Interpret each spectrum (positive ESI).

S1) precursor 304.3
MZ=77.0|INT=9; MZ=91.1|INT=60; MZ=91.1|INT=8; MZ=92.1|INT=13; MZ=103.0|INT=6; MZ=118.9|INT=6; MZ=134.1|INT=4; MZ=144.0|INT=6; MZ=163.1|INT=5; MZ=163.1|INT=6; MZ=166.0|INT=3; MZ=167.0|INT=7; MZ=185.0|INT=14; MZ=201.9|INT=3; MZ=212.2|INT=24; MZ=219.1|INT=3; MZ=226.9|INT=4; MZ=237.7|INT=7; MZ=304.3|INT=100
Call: Peaks explained: 163.1 C12H19+, 91.1 C7H7+, 77.0 C6H5+. Tentative composition C21H38N+. Elutes at 3.7 min.

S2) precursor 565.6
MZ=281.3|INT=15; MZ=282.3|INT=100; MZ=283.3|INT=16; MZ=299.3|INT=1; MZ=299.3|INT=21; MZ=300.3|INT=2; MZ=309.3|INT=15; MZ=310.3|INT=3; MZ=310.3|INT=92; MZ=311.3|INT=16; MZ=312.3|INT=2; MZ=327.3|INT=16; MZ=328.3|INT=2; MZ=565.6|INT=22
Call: Fragment formulas: 327.3 C20H43N2O+, 310.3 C20H40NO+, 299.3 C18H39N2O+, 282.3 C18H36NO+. Likely N-[2-(hexadecanoylamino)ethyl]octadecanamide, CCCCCCCCCCCCCCCCCC(=O)NCCNC(=O)CCCCCCCCCCCCCCC or a close isomer (C36H72N2O2, [M+H]+). Elutes at 5.6 min.
Candidates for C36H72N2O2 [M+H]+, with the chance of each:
0.73 N-[2-(hexadecanoylamino)ethyl]octadecanamide, CCCCCCCCCCCCCCCCCC(=O)NCCNC(=O)CCCCCCCCCCCCCCC
0.27 not listed

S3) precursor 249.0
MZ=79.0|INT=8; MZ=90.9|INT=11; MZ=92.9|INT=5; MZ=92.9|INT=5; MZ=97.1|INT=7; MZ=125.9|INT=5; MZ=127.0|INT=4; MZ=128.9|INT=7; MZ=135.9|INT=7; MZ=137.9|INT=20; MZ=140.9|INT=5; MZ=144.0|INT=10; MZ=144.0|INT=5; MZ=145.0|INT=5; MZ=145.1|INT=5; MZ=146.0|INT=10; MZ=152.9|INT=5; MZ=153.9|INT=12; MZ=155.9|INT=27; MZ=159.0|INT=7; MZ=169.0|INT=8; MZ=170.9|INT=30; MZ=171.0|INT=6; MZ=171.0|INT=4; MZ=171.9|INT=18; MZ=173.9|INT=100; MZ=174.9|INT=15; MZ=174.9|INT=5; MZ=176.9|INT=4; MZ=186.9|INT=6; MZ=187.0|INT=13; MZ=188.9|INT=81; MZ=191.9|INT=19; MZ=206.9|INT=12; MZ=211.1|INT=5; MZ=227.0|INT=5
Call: Reads as inorganic or metal-containing ion. A better scan would help confirm this. Elutes at 3.1 min.

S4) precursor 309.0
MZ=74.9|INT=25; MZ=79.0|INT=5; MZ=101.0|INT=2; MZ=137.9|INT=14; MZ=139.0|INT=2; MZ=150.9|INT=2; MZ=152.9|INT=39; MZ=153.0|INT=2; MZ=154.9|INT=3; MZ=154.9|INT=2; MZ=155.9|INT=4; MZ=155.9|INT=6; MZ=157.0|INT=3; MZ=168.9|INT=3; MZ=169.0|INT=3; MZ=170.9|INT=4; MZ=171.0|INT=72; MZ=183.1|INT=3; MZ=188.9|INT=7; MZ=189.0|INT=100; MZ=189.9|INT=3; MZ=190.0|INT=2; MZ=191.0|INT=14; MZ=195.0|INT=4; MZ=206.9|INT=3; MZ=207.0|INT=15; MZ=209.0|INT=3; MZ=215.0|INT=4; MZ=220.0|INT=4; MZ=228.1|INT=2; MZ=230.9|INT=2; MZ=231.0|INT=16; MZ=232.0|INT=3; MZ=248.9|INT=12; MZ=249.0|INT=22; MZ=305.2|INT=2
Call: Reads as inorganic or metal-containing ion. Elutes at 3.6 min.

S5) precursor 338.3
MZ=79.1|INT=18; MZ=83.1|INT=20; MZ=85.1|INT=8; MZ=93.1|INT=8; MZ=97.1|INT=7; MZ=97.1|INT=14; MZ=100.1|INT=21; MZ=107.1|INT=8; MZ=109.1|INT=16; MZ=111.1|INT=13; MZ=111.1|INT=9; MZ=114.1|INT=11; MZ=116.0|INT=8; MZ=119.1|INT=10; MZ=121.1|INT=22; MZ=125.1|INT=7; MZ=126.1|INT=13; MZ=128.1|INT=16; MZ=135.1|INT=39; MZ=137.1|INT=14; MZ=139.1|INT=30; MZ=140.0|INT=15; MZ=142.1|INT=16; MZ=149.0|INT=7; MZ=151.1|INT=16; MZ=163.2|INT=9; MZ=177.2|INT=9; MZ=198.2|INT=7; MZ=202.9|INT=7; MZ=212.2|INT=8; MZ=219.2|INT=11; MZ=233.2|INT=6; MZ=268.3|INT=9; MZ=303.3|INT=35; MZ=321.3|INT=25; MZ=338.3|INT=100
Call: Peaks explained: 321.3 C22H41O+, 303.3 C22H39+, 139.1 C9H15O+. The ion is C22H44NO+. Elutes at 5.3 min.

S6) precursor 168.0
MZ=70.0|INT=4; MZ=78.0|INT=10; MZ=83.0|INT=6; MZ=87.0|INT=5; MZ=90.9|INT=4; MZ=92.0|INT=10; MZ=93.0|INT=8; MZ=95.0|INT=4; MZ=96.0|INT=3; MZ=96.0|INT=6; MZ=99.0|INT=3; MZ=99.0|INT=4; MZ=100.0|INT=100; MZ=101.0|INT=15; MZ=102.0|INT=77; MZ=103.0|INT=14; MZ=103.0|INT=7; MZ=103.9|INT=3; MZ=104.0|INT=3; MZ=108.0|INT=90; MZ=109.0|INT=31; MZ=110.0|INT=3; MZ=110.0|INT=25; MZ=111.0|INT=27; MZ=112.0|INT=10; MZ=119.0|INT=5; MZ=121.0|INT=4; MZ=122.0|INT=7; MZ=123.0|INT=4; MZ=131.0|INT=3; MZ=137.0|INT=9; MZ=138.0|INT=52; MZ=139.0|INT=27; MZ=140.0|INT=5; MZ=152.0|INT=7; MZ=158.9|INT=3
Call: Probably not a sample metabolite as such: magnesium adduct ion, MgC5H8N2OS+. Elutes at 3.4 min.

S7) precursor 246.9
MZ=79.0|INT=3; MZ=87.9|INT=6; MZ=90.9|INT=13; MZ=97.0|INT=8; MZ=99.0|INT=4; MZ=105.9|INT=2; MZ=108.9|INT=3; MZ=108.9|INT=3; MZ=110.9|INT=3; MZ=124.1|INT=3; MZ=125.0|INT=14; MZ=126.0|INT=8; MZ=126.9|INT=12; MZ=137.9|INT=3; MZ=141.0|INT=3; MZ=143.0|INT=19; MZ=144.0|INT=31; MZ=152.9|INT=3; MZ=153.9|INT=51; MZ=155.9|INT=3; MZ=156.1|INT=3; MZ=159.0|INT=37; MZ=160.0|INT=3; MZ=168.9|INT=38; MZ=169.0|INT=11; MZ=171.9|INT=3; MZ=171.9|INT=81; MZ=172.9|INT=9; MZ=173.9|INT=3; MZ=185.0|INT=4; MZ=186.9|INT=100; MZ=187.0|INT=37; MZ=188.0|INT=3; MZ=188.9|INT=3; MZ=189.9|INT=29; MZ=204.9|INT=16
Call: Reads as inorganic or metal-containing ion. A better scan would help confirm this. Elutes at 3.7 min.

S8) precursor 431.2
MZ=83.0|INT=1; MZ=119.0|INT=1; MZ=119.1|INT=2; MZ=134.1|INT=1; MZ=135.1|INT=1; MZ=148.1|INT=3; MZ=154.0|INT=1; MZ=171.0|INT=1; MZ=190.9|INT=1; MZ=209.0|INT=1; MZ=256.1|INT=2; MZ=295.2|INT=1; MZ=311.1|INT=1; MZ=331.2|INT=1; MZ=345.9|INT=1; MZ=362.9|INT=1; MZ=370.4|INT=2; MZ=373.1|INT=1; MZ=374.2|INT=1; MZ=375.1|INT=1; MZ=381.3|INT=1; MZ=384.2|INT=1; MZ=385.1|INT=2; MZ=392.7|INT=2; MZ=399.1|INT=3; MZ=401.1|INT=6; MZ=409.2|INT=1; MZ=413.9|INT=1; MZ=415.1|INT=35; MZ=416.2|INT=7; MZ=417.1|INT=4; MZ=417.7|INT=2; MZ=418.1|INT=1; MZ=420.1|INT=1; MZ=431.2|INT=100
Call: Tentatively CC(C)(C)c1ccc2oc(-c3ccc(-c4nc5cc(C(C)(C)C)ccc5o4)s3)nc2c1 (C26H26N2O2S, [M+H]+). A better scan would help confirm this. Elutes at 5.3 min.
Candidates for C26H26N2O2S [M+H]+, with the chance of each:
0.51 CC(C)(C)c1ccc2oc(-c3ccc(-c4nc5cc(C(C)(C)C)ccc5o4)s3)nc2c1
0.04 CC1(C)CCN2CCC(C)(C)c3c2c1cc1cc(-c2nc4ccccc4s2)c(=O)oc31
0.45 not listed

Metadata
Acquired on: Maxis II HD Bruker q-TOF
Sample metadata: run type: standard
Dataset: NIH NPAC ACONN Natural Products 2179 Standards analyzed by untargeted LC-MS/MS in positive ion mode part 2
